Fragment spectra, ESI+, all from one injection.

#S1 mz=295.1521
71.013 (5, C3H3O2+), 73.029 (69, C3H5O2+), 85.029 (39, C4H5O2+), 97.028 (48, C5H5O2+ loss of C9H19NaO3), 99.967 (4), 107.051 (4), 115.039 (48, C5H7O3+ loss of C9H17NaO2), 127.039 (6, C6H7O3+ loss of C8H17NaO2), 133.049 (10, C5H9O4+ loss of C9H15NaO), 145.050 (9, C6H9O4+ loss of C8H15NaO), 173.905 (4), 193.118 (4), 229.191 (4), 235.131 (7, C12H20NaO3+ loss of C2H4O2), 241.071 (4), 256.244 (4), 295.152 (100, C14H24NaO5+ precursor)
Assignment: Tentative composition C14H24NaO5+. Another ion of the same compound would help confirm this. Estimated probability 0.60. RT 197 s.

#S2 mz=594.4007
70.065 (5, C4H8N+), 85.029 (9, C4H5O2+), 85.075 (4), 95.085 (3, C7H11+), 97.029 (8, C5H5O2+), 107.085 (4, C8H11+), 114.091 (6, C6H12NO+), 126.128 (4, C8H16N+), 128.928 (4), 135.117 (4, C10H15+), 140.107 (14, C8H14NO+), 145.101 (4, C11H13+), 147.116 (10, C11H15+), 159.117 (6, C12H15+), 161.133 (23, C12H17+), 255.211 (20, C19H27+), 394.335 (4), 396.942 (4), 435.271 (5), 576.387 (22), 594.400 (100, C33H56NO8+ precursor)
Assignment: C33H56NO8+; most likely C33H55NO8 as [M+H]+. No structure assigned. Estimated probability 0.74. RT 198 s.

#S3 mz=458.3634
105.069 (5, C8H9+), 107.086 (7, C8H11+), 114.092 (71, C6H12NO+), 121.102 (6), 135.117 (6, C10H15+), 147.117 (8, C11H15+), 159.117 (9, C12H15+), 161.133 (68, C12H17+), 255.211 (47, C19H27+), 273.221 (100, C19H29O+ loss of C10H19NO2), 458.363 (17, C29H48NO3+ precursor)
Assignment: Tentatively CC(=O)N1CC(C)CCC12OC1CC3C4CCC5CC(O)CCC5(C)C4CCC3(C)C1C2C (C29H47NO3, [M+H]+). Class: Steroids and steroid derivatives. Estimated probability 0.54. RT 199 s.
Candidates for C29H47NO3 [M+H]+, with the chance of each: CC(=O)N1CC(C)CCC12OC1CC3C4CCC5CC(O)CCC5(C)C4CCC3(C)C1C2C, p=0.54; CC(=O)NCC(C)CCC1=C(C)C2C(CC3C4CCC5CC(O)CCC5(C)C4CCC32C)O1, p=0.07; CC(=O)OC1CCC2(C)C(CCC3C2CCC2(C)C3CC3OC4(CCC(C)CN4)C(C)C32)C1, p=0.06; not listed, p=0.33

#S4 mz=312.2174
85.029 (100, C4H5O2+), 98.029 (4), 109.101 (11, C8H13+), 121.065 (5, C8H9O+ loss of C9H21NO3), 133.100 (5), 158.183 (4), 189.155 (5), 192.909 (6), 248.900 (7), 253.143 (5, C14H21O4+ loss of C3H9N), 266.912 (6), 287.065 (5), 300.142 (5), 300.269 (5), 312.218 (50, C17H30NO4+ precursor)
Assignment: Tentative composition C17H30NO4+. Estimated probability 0.63. RT 201 s.

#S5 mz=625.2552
91.054 (4, C7H7+), 93.070 (10, C7H9+), 95.049 (2), 103.054 (5, C8H7+), 121.065 (100, C8H9O+), 164.070 (8, C9H10NO2+), 191.070 (4), 201.054 (100, C12H9O3+), 233.059 (2), 234.066 (2), 235.075 (4), 237.090 (9, C16H13O2+), 247.075 (2), 250.063 (3), 263.070 (10, C17H11O3+), 265.086 (25, C17H13O3+), 280.073 (4), 282.089 (34, C17H14O4+•), 291.065 (16, C18H11O4+), 297.112 (22, C18H17O4+), 313.105 (2), 323.091 (58, C19H15O5+), 364.118 (16, C21H18NO5+), 460.175 (57, C27H26NO6+ loss of C9H11NO2), 488.170 (68, C28H26NO7+ loss of C8H11NO)
Assignment: [M+H]+ of C36H36N2O8; a weak lead is Cannabisin D, COc1cc(C2c3cc(O)c(OC)cc3C=C(C(=O)NCCc3ccc(O)cc3)C2C(=O)NCCc2ccc(O)cc2)ccc1O or something close to it. Estimated probability 0.52. RT 206 s.
Candidates for C36H36N2O8 [M+H]+, with the chance of each: Cannabisin D, COc1cc(C2c3cc(O)c(OC)cc3C=C(C(=O)NCCc3ccc(O)cc3)C2C(=O)NCCc2ccc(O)cc2)ccc1O, p=0.32; COc1cc(C2c3cc(O)c(OC)cc3C(=CC(=O)NCCc3ccc(O)cc3)C2C(=O)NCCc2ccc(O)cc2)ccc1O, p=0.08; Grossamide or its isomer, COc1cc(C2Oc3c(OC)cc(C=CC(=O)NCCc4ccc(O)cc4)cc3C2C(=O)NCCc2ccc(O)cc2)ccc1O, p=0.06; Heliotropamide, COc1cc(C=C2C(=O)N(CCc3ccc(O)cc3)C(c3ccc(O)c(OC)c3)C2C(=O)NCCc2ccc(O)cc2)ccc1O, p=0.03; COc1cc(C=C(C(=O)NCCc2ccc(O)cc2)C(=Cc2ccc(O)c(OC)c2)C(=O)NCCc2ccc(O)cc2)ccc1O, p=0.03; not listed, p=0.48

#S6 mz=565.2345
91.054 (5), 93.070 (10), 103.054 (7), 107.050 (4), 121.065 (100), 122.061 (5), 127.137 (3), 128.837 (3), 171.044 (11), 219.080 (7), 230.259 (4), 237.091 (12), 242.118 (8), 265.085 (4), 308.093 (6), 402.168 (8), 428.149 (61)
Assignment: Low-mass fragments fit 121.065 C8H9O+, 103.054 C8H7+, 93.070 C7H9+, 91.054 C7H7+. No formula scored well. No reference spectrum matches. RT 210 s.

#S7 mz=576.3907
74.089 (4), 83.037 (5), 91.055 (5, C7H7+), 105.070 (9, C8H9+), 109.970 (5), 133.101 (6, C10H13+), 145.101 (5, C11H13+), 147.117 (7, C11H15+), 159.118 (6, C12H15+), 161.133 (21, C12H17+), 255.211 (15, C19H27+), 558.382 (8), 576.389 (100, C33H54NO7+ precursor)
Assignment: Tentative composition C33H54NO7+. Estimated probability 0.73. RT 213 s.
Candidates for C33H53NO7 [M+H]+, with the chance of each: 3beta-{O-glucopyranosyloxy}-22alphaN-spirosol-5-ene, CC1CCC2(NC1)OC1CC3C4CC=C5CC(OC6OC(CO)C(O)C(O)C6O)CCC5(C)C4CCC3(C)C1C2C, p=0.29; not listed, p=0.71

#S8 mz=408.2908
90.122 (2), 91.054 (3, C7H7+), 93.070 (6, C7H9+), 107.086 (7, C8H11+), 117.070 (3, C9H9+), 119.086 (3, C9H11+), 121.065 (10, C8H9O+), 133.101 (4, C10H13+), 142.123 (5, C8H16NO+), 147.080 (8, C10H11O+), 161.097 (3, C11H13O+), 171.081 (12, C12H11O+), 173.097 (13, C12H13O+), 177.891 (3), 267.174 (21, C19H23O+ loss of C8H15NO), 408.290 (100, C27H38NO2+ precursor)
Assignment: C27H38NO2+; most likely C27H37NO2 as [M+H]+. No structure assigned. Estimated probability 0.83. RT 214 s.

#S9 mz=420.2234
79.055 (5, C6H7+), 81.070 (100, C6H9+), 92.957 (5), 95.086 (18, C7H11+), 97.028 (8, C5H5O2+), 105.018 (10, C3H5O4+), 127.039 (10, C6H7O3+), 137.132 (23, C10H17+), 145.050 (8, C6H9O4+), 233.803 (6), 263.994 (5), 292.270 (6)
Assignment: [M+NH4]+ of C19H30O9; a weak lead is C=CC(C)(CCC=C(C)C)OC1OC(COC(=O)CC(=O)O)C(O)C(O)C1O or something close to it. Estimated probability 0.51. RT 214 s.
Candidates for C19H30O9 [M+NH4]+, with the chance of each: C=CC(C)(CCC=C(C)C)OC1OC(COC(=O)CC(=O)O)C(O)C(O)C1O, p=0.26; CC(C)=CCCC(C)=CCOC1OC(COC(=O)CC(=O)O)C(O)C(O)C1O, p=0.26; not listed, p=0.48

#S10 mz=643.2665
91.054 (11, C7H7+), 93.070 (13, C7H9+), 95.049 (4, C6H7O+), 103.054 (10, C8H7+), 117.033 (6, C8H5O+), 119.049 (12, C8H7O+), 121.065 (100, C8H9O+), 133.028 (90, C8H5O2+), 134.060 (8, C8H8NO+), 136.076 (6, C8H10NO+), 137.060 (9, C8H9O2+), 145.028 (40, C9H5O2+), 147.044 (12, C9H7O2+), 149.060 (19, C9H9O2+), 150.067 (12, C9H10O2+•), 161.060 (8, C10H9O2+), 164.070 (15, C9H10NO2+), 165.055 (12, C9H9O3+), 175.039 (30, C10H7O3+), 177.055 (92, C10H9O3+), 192.065 (10, C10H10NO3+), 201.055 (68, C12H9O3+), 222.069 (4), 233.060 (7, C16H9O2+), 261.054 (3), 307.096 (5, C19H15O4+), 308.068 (5), 312.122 (17), 314.139 (6, C18H20NO4+), 325.107 (48, C19H17O5+), 351.085 (6, C20H15O6+), 368.695 (4), 450.127 (3), 462.190 (99, C27H28NO6+ loss of C9H11NO3), 562.714 (4), 625.247 (4)
Assignment: [M+H]+ of C36H38N2O9; a weak lead is Cannabisin E, COc1cc(C(O)C(Oc2ccc(C=CC(=O)NCCc3ccc(O)cc3)cc2OC)C(=O)NCCc2ccc(O)cc2)ccc1O or something close to it. Estimated probability 0.52. RT 215 s.
Candidates for C36H38N2O9 [M+H]+, with the chance of each: Cannabisin E, COc1cc(C(O)C(Oc2ccc(C=CC(=O)NCCc3ccc(O)cc3)cc2OC)C(=O)NCCc2ccc(O)cc2)ccc1O, p=0.35; COc1cc(C=CC(=O)NCCc2ccc(O)cc2)cc(OC(C(=O)NCCc2ccc(O)cc2)C(O)c2ccc(O)c(OC)c2)c1, p=0.11; not listed, p=0.54

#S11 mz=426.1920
82.991 (3), 88.115 (3), 117.034 (13, C8H5O+), 145.029 (55, C9H5O2+), 177.055 (100, C10H9O3+), 232.133 (5, C14H18NO2+ loss of C10H10O4), 250.142 (7), 276.122 (3), 299.023 (3), 300.106 (3), 322.076 (4)
Assignment: Tentative composition C24H28NO6+. Estimated probability 0.72. RT 216 s.

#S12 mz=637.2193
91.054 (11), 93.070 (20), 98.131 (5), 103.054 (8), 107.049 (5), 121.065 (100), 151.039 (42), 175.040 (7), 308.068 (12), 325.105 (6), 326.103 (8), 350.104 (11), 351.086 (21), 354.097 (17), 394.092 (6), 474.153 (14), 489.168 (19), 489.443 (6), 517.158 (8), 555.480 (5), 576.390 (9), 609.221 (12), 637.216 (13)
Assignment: Low-mass fragments fit 121.065 C8H9O+, 107.049 C7H7O+, 103.054 C8H7+, 93.070 C7H9+, 91.054 C7H7+. No formula scored well. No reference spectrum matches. RT 217 s.

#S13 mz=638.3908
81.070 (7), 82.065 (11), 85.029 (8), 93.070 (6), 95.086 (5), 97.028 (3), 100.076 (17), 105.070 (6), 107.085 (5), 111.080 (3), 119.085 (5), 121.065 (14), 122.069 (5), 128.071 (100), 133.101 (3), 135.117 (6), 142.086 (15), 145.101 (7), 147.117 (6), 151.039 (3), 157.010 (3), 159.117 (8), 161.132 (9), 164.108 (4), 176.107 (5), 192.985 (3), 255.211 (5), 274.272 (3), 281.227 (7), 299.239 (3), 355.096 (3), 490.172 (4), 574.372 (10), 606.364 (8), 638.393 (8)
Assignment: Tentative formulas, best first: C34H56NO10+, score 0.80. Under C34H56NO10+: fragment formulas: 606.364 C33H52NO9+, 574.372 C33H52NO7+, 281.227 C21H29+, 255.211 C19H27+, 176.107 C11H14NO+, 161.132 C12H17+, 159.117 C12H15+, 147.117 C11H15+, 145.101 C11H13+, 135.117 C10H15+, 121.065 C8H9O+, 119.085 C9H11+, 107.085 C8H11+, 105.070 C8H9+, 95.086 C7H11+, 93.070 C7H9+, 85.029 C4H5O2+, 81.070 C6H9+. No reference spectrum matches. RT 218 s.

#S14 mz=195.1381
71.930 (9), 72.937 (22), 79.054 (33, C6H7+ loss of C6H12O2), 81.034 (11, C5H5O+ loss of C7H14O), 81.070 (76, C6H9+ loss of C6H10O2), 83.086 (9, C6H11+ loss of C6H8O2), 91.054 (29, C7H7+ loss of C5H12O2), 93.070 (60, C7H9+ loss of C5H10O2), 95.086 (30, C7H11+ loss of C5H8O2), 97.065 (9, C6H9O+ loss of C6H10O), 105.070 (11, C8H9+ loss of C4H10O2), 107.049 (13, C7H7O+ loss of C5H12O), 107.086 (33, C8H11+ loss of C4H8O2), 108.052 (9), 109.101 (10, C8H13+ loss of C4H6O2), 109.959 (20), 111.080 (9, C7H11O+ loss of C5H8O), 113.963 (27), 117.070 (15, C9H9+ loss of C3H10O2), 119.085 (9, C9H11+ loss of C3H8O2), 121.065 (9, C8H9O+ loss of C4H10O), 121.101 (25), 130.966 (35), 131.085 (15, C10H11+ loss of C2H8O2), 131.974 (15), 133.101 (28, C10H13+ loss of C2H6O2), 135.044 (38), 135.117 (44, C10H15+ loss of C2H4O2), 136.047 (100), 137.096 (27, C9H13O+ loss of C3H6O), 138.066 (9), 148.977 (52), 149.132 (28, C11H17+ loss of CH2O2), 159.116 (22, C12H15+ loss of 2 H2O), 177.128 (16, C12H17O+ loss of H2O), 195.138 (35, C12H19O2+ precursor)
Assignment: Ion formula C12H19O2+; adduct and structure open. Estimated probability 1.00. RT 219 s.

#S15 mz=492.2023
91.054 (8, C7H7+), 93.070 (13, C7H9+), 103.054 (7, C8H7+), 121.065 (63, C8H9O+), 137.060 (51, C8H9O2+), 145.029 (5, C9H5O2+), 151.039 (4, C8H7O3+), 161.060 (8, C10H9O2+), 162.068 (5), 177.055 (13, C10H9O3+), 201.055 (44, C12H9O3+), 205.064 (5, C15H9O+), 213.055 (6, C13H9O3+), 233.060 (9, C16H9O2+), 234.067 (7), 237.091 (10, C16H13O2+), 245.060 (6, C17H9O2+), 247.075 (5, C17H11O2+), 249.091 (7, C17H13O2+), 250.064 (7), 262.063 (13, C17H10O3+•), 265.085 (17, C17H13O3+), 277.086 (23, C18H13O3+), 290.056 (17), 292.073 (9), 293.080 (23, C18H13O4+ loss of C10H17NO3), 294.088 (4), 297.112 (6, C18H17O4+ loss of C10H13NO3), 305.081 (37, C19H13O4+ loss of C9H17NO3), 307.097 (38, C19H15O4+ loss of C9H15NO3), 319.097 (5, C20H15O4+ loss of C8H15NO3), 325.107 (100, C19H17O5+ loss of C9H13NO2), 337.107 (61, C20H17O5+ loss of C8H13NO2), 355.119 (4), 462.191 (44, C27H28NO6+ loss of CH2O), 492.201 (16, C28H30NO7+ precursor)
Assignment: [M+H]+ of C28H29NO7; a weak lead is COc1cc(C2Oc3c(OC)cc(C=CC(=O)NCCc4ccc(O)cc4)cc3C2CO)ccc1O or something close to it. Class: 2-arylbenzofuran flavonoids. Estimated probability 0.53. RT 224 s.
Candidates for C28H29NO7 [M+H]+, with the chance of each: COc1cc(C2Oc3c(OC)cc(C=CC(=O)NCCc4ccc(O)cc4)cc3C2CO)ccc1O, p=0.33; not listed, p=0.67

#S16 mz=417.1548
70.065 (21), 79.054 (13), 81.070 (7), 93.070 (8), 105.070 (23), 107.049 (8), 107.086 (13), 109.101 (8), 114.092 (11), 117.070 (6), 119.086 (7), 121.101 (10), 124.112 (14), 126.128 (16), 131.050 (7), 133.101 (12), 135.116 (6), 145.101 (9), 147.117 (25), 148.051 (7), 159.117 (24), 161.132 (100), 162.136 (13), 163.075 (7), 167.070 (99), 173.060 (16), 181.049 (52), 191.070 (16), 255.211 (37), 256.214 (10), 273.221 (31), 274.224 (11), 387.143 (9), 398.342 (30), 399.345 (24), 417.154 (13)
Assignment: Low-mass fragments fit 161.132 C12H17+, 159.117 C12H15+, 147.117 C11H15+, 145.101 C11H13+, 135.116 C10H15+, 133.101 C10H13+, 126.128 C8H16N+, 124.112 C8H14N+, 119.086 C9H11+, 117.070 C9H9+, 114.092 C6H12NO+, 109.101 C8H13+, 107.086 C8H11+, 107.049 C7H7O+, 105.070 C8H9+, 93.070 C7H9+, 81.070 C6H9+, 79.054 C6H7+, 70.065 C4H8N+. Often a marker: 70.065 (proline immonium); isomers are possible. No formula scored well. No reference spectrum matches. RT 224 s.

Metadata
Listed for the study as a whole: Homo sapiens, Solanum lycopersicum
Acquired on: Q Exactive
Study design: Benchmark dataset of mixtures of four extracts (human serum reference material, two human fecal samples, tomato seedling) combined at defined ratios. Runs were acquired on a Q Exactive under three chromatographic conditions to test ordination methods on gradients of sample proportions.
This injection: extract: 70/30 methanol/water, SPE; group: mixture percent fecal 1_fecal 2_tomato_serum: 0_0_75_25; material: mixture of extracts; method: C18-polar chromatography, positive mode, Q Exactive
Data set: Gradient benchmark dataset for ordination methods (q-Orbitrap data only)
MassIVE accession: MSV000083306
